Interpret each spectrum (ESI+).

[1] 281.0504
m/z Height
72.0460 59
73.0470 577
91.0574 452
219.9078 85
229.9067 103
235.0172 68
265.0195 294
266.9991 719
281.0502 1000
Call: Likely siloxane background ion. (p = 0.95). RT 7.6 min.

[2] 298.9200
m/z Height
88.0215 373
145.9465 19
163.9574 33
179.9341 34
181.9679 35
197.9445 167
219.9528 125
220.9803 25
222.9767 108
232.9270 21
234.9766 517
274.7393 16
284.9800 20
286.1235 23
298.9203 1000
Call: Likely inorganic or metal-containing ion. (p = 0.80). RT 5.6 min.

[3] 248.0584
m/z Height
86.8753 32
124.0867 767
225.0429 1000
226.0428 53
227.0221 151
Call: Likely siloxane background ion. (p = 0.95). RT 8.3 min.

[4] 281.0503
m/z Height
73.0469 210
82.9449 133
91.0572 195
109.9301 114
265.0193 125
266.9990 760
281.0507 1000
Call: Likely siloxane background ion. (p = 0.95). RT 6.8 min.

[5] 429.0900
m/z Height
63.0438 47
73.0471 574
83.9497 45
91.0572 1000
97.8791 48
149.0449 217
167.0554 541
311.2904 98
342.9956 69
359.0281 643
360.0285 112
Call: Likely siloxane background ion. (p = 0.95). RT 7.6 min.

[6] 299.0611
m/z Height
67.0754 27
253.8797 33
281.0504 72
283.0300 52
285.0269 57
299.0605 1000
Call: Likely metal adduct ion. This scan alone may not settle the call. (p = 0.73). RT 5.9 min.

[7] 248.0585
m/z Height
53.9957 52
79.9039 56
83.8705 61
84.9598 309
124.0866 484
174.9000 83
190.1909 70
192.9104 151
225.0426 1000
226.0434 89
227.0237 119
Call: Likely siloxane background ion. (p = 0.95). RT 5.9 min.

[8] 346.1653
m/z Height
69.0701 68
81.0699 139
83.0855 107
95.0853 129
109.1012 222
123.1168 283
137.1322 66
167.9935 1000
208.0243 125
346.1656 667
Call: Best ion formula, uncertain: C19H24NO5+. This spectrum alone may not be enough to confirm it. (p = 0.54). RT 9.1 min.
Fragment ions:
- 69.0701 = C5H9+
- 81.0699 = C6H9+
- 83.0855 = C6H11+
- 95.0853 = C7H11+
- 109.1012 = C8H13+
- 123.1168 = C9H15+
- 137.1322 = C10H17+
- 208.0243 = C9H6NO5+
- 346.1656 = precursor

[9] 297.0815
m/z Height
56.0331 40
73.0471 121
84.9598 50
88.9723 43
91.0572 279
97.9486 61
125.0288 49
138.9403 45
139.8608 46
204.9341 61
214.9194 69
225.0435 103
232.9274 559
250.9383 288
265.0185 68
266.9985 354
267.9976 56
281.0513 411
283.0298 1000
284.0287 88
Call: Likely metal adduct ion. (p = 0.72). RT 6.8 min.

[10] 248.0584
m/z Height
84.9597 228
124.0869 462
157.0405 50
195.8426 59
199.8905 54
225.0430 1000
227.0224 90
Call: Likely siloxane background ion. (p = 0.95). RT 6.8 min.

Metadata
Source given for the study: Mus musculus
MS platform: Q Exactive
Preparation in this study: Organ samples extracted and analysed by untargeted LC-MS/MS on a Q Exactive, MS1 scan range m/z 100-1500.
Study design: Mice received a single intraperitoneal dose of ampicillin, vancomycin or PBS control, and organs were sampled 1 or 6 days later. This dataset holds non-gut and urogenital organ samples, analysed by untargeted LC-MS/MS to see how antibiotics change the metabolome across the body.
Study: ABX 3D Mouse Plates 22-28
Keywords: 3DMouse
